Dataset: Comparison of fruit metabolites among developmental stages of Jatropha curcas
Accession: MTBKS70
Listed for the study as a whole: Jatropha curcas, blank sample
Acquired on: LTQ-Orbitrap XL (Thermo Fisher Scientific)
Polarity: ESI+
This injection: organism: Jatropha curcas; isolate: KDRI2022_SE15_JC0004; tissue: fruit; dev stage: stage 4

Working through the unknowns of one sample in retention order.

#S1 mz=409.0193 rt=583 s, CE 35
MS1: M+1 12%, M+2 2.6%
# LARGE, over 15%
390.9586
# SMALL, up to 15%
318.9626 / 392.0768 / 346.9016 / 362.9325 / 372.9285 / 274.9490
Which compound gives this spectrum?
Reads as inorganic or metal-containing ion. This scan alone may not settle the call. Confidence 0.78.

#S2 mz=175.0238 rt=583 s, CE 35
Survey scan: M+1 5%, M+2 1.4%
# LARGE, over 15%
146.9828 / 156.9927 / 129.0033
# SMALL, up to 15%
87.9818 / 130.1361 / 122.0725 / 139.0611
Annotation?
Reads as inorganic or metal-containing ion. This scan alone may not settle the call. Confidence 0.78.

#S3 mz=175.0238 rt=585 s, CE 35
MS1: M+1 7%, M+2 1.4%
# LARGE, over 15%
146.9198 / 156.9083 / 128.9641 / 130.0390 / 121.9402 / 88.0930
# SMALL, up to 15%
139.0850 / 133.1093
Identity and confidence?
Reads as inorganic or metal-containing ion. Confidence 0.65.

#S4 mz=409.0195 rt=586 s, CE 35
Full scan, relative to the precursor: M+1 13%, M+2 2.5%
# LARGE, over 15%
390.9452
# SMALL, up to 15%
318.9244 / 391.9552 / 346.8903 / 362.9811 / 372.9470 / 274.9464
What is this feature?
Reads as inorganic or metal-containing ion. Confidence 0.80.

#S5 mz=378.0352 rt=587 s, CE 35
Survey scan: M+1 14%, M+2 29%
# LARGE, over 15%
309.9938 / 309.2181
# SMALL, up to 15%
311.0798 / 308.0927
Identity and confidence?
Reads as inorganic or metal-containing ion. This scan alone may not settle the call. Confidence 0.78.

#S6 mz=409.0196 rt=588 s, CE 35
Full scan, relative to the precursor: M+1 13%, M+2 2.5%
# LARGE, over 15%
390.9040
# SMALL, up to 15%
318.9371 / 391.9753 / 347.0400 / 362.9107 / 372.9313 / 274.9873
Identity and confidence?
Reads as inorganic or metal-containing ion. This scan alone may not settle the call. Confidence 0.78.

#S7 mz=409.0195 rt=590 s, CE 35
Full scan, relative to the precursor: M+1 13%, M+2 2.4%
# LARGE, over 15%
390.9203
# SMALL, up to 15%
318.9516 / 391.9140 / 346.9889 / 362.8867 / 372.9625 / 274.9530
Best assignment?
Reads as inorganic or metal-containing ion. This scan alone may not settle the call. Confidence 0.78.

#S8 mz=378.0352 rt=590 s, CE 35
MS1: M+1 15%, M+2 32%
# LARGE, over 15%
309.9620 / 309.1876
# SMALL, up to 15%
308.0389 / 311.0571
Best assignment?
Reads as inorganic or metal-containing ion. This scan alone may not settle the call. Confidence 0.78.

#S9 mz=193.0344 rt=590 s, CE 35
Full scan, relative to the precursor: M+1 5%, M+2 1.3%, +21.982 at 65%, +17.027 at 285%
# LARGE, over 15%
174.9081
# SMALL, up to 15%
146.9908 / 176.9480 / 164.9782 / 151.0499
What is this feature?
Reads as inorganic or metal-containing ion. Confidence 0.65.

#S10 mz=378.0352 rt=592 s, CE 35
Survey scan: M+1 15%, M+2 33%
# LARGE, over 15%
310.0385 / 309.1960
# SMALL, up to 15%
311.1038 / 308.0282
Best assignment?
Reads as inorganic or metal-containing ion. This scan alone may not settle the call. Confidence 0.78.

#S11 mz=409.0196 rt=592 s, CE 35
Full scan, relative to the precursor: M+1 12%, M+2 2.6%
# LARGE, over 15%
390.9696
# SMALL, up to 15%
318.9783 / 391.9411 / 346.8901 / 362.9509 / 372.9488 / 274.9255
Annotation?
Reads as inorganic or metal-containing ion. This scan alone may not settle the call. Confidence 0.78.

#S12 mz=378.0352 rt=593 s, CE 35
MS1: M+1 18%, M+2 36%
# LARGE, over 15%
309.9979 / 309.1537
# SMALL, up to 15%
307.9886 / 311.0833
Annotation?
Reads as inorganic or metal-containing ion. This scan alone may not settle the call. Confidence 0.78.

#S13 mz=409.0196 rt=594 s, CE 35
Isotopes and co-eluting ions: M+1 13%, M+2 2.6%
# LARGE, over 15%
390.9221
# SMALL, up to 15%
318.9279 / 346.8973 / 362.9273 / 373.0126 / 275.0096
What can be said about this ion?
Reads as inorganic or metal-containing ion. Confidence 0.65.

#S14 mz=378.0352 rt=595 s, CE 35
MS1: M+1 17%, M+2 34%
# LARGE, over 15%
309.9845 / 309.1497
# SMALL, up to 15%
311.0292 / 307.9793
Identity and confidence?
Reads as inorganic or metal-containing ion. Confidence 0.65.

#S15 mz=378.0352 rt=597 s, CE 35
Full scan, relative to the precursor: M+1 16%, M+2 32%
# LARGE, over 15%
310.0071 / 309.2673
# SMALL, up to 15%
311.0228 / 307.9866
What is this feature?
Reads as inorganic or metal-containing ion. This scan alone may not settle the call. Confidence 0.78.

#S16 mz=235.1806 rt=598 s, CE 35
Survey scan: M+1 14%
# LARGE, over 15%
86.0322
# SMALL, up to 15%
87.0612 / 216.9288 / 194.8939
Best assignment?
Best ion formula, uncertain: C14H23N2O+. Much of the strong signal is not assigned to this ion.

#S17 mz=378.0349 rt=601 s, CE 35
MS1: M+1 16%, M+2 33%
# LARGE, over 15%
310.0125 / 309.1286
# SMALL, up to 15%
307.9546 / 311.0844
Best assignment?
Reads as inorganic or metal-containing ion. This scan alone may not settle the call. Confidence 0.78.

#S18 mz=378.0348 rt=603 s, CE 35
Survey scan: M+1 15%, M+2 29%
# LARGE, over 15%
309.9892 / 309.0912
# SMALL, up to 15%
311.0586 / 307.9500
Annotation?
Reads as inorganic or metal-containing ion. This scan alone may not settle the call. Confidence 0.78.

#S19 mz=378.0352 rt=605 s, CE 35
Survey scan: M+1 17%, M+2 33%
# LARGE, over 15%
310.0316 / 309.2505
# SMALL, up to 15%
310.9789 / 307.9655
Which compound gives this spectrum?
Reads as inorganic or metal-containing ion. This scan alone may not settle the call. Confidence 0.78.

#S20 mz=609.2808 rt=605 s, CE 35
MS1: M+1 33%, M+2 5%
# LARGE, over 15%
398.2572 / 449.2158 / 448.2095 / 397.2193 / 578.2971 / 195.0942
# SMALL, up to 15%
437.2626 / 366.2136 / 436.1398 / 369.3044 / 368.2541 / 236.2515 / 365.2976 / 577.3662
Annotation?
Best ion formula, uncertain: C33H41N2O9+. Confidence 0.52.
Assigned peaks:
m/z 365.2976 C25H37N2+
m/z 366.2136 C16H32NO8+
m/z 436.1398 C24H22NO7+
m/z 448.2095 C27H30NO5+
m/z 449.2158 C24H33O8+
Possible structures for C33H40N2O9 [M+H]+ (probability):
0.30 Reserpine, COC(=O)C1C2CC3c4[nH]c5cc(OC)ccc5c4CCN3CC2CC(OC(=O)c2cc(OC)c(OC)c(OC)c2)C1OC
0.06 Methoserpidine, COC(=O)C1C2CC3c4[nH]c5ccc(OC)cc5c4CCN3CC2CC(OC(=O)c2cc(OC)c(OC)c(OC)c2)C1OC
0.64 something else

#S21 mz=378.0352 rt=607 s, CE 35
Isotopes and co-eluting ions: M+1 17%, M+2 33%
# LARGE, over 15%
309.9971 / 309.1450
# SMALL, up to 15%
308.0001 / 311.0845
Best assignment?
Reads as inorganic or metal-containing ion. This scan alone may not settle the call. Confidence 0.78.

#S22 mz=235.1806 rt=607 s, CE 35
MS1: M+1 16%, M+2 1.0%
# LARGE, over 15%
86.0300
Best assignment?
Best ion formula, uncertain: C14H23N2O+. Much of the strong signal is not assigned to this ion.

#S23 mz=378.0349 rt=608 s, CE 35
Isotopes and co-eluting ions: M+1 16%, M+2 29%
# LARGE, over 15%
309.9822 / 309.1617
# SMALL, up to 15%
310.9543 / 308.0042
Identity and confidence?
Reads as inorganic or metal-containing ion. Confidence 0.80.

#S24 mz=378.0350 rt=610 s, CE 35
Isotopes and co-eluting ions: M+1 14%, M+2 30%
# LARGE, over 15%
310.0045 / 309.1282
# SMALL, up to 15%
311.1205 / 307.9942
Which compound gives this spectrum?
Reads as inorganic or metal-containing ion. This scan alone may not settle the call. Confidence 0.78.

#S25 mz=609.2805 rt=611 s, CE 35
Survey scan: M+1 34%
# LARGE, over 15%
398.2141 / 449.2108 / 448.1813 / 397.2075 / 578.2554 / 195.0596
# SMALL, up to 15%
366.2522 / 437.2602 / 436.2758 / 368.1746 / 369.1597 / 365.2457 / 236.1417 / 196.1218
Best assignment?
Tentatively Reserpine, COC(=O)C1C2CC3c4[nH]c5cc(OC)ccc5c4CCN3CC2CC(OC(=O)c2cc(OC)c(OC)c(OC)c2)C1OC (C33H40N2O9, [M+H]+). Confidence 0.56.
Assigned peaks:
m/z 195.0596 C5H11N2O6+
m/z 236.1417 C17H18N+
m/z 369.1597 C24H21N2O2+
m/z 437.2602 C30H33N2O+
Possible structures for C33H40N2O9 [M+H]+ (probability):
0.56 Reserpine, COC(=O)C1C2CC3c4[nH]c5cc(OC)ccc5c4CCN3CC2CC(OC(=O)c2cc(OC)c(OC)c(OC)c2)C1OC
0.44 something else

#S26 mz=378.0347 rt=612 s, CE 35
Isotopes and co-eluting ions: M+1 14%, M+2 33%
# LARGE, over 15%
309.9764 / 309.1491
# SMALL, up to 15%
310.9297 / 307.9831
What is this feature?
Reads as inorganic or metal-containing ion. Confidence 0.65.

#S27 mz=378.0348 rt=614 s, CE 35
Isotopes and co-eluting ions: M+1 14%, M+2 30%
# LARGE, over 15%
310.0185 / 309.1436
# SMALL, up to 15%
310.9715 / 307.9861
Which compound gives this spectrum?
Reads as inorganic or metal-containing ion. This scan alone may not settle the call. Confidence 0.78.

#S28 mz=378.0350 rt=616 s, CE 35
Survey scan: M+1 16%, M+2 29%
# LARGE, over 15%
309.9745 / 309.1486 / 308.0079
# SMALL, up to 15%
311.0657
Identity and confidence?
Reads as inorganic or metal-containing ion. This scan alone may not settle the call. Confidence 0.78.

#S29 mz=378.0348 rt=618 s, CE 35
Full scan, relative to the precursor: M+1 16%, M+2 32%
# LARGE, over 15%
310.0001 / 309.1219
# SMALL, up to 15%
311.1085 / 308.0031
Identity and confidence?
Reads as inorganic or metal-containing ion. This scan alone may not settle the call. Confidence 0.78.
